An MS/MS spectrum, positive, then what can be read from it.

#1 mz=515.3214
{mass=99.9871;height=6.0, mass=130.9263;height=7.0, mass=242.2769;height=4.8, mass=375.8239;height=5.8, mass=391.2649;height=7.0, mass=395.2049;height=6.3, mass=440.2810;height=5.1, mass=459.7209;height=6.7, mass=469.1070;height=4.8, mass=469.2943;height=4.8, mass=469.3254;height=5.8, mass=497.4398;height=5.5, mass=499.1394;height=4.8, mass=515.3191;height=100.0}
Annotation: Tentative composition C27H47O9+. Another ion of the same compound would help confirm this. Eluted at 6.0 min.

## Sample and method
Acquired on: maXis
Study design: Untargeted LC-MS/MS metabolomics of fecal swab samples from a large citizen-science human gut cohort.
Run type: blank
Data set: AmericanGut3K dataset
